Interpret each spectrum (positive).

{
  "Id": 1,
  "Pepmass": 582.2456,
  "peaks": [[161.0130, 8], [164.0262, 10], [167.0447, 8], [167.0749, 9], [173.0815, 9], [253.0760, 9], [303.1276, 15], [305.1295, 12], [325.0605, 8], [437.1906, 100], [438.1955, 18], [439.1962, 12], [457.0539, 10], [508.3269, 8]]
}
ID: Formula: undetermined. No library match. Retention 394 s.

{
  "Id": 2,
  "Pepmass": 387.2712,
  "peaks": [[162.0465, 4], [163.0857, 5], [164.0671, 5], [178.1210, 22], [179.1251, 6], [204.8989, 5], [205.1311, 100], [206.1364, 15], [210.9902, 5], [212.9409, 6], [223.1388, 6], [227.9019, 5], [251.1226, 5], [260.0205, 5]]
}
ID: Formula: undetermined. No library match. Retention 240 s.

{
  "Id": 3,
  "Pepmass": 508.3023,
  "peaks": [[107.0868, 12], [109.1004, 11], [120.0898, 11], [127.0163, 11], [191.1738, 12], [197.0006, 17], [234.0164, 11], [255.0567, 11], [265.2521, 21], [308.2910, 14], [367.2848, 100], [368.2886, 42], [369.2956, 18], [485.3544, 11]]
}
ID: Likely formula C24H46NO8P ([M+H]+, ion C24H47NO8P+). Likely class: Glycerophospholipids. Estimated probability 0.97. Retention 425 s.
Peak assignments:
  367.2848 C22H39O4+
  265.2521 C18H33O+
  234.0164 C7H9NO6P+
  197.0006 C8H6O4P+
  127.0163 C2H8O4P+
  109.1004 C8H13+

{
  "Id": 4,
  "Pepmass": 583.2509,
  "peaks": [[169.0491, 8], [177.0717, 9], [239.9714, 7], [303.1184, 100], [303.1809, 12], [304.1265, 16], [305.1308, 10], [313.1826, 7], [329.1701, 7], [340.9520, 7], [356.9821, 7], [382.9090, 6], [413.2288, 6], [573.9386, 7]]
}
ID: Ion formula probably C30H40NaO10+. Estimated probability 0.59. Retention 270 s.
Peak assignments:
  413.2288 C23H34NaO5+
  329.1701 C18H26NaO4+
  303.1809 C15H27O6+
  169.0491 C8H9O4+

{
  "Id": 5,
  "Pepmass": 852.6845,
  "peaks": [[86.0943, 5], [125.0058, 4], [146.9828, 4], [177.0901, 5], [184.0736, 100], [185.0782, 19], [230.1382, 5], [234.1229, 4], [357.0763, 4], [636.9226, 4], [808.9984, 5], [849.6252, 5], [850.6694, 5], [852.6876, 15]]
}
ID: Probably PC O-42:4, C50H94NO7P, as [M+H]+. Estimated probability 0.74. Retention 587 s.
Peak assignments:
  852.6876 C50H95NO7P+ (precursor)
  230.1382 C11H20NO4+
  184.0736 C5H15NO4P+
  177.0901 C11H13O2+

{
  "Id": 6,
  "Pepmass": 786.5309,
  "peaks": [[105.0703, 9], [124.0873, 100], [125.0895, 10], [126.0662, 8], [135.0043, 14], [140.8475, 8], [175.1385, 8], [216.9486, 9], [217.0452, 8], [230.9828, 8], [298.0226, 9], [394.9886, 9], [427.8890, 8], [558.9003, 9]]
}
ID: Low-mass fragments fit 105.0703 C8H9+. Formula: undetermined. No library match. Retention 759 s.

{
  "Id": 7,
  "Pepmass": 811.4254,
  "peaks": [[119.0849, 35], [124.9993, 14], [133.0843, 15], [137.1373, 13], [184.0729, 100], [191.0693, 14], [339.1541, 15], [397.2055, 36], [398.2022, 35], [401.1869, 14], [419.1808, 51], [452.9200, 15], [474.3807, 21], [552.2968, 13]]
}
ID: Low-mass fragments fit 119.0849 C9H11+. Formula: undetermined. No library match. Retention 433 s.

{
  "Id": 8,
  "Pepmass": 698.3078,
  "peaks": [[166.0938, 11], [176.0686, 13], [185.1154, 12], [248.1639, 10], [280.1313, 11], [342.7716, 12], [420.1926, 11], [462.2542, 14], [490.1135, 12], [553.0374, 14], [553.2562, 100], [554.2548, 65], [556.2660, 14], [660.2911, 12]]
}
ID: Formula: undetermined. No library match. Retention 530 s.

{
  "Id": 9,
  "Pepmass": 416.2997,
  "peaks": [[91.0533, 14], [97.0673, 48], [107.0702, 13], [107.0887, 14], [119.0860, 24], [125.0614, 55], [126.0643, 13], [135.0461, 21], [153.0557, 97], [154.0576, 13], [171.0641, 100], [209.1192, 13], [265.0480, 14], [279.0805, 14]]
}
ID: Low-mass fragments fit 119.0860 C9H11+, 107.0702 C4H11O3+. Formula: undetermined. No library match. Retention 517 s.

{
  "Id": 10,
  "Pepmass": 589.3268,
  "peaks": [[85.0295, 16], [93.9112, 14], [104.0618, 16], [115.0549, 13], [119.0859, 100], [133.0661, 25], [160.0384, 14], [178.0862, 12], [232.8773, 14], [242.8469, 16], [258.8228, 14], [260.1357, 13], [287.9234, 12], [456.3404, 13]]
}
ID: Low-mass fragments fit 119.0859 C9H11+, 115.0549 C9H7+. Formula: undetermined. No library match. Retention 511 s.

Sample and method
Organism: Homo sapiens
Mass spectrometer: maXis
Study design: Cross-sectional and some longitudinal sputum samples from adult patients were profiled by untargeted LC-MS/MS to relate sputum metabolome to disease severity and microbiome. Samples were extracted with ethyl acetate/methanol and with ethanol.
This injection: method: C18 reversed-phase, positive ESI, maXis qTOF; material: mouth rinse
Study: Cross Sectional CF Sputum Samples
MassIVE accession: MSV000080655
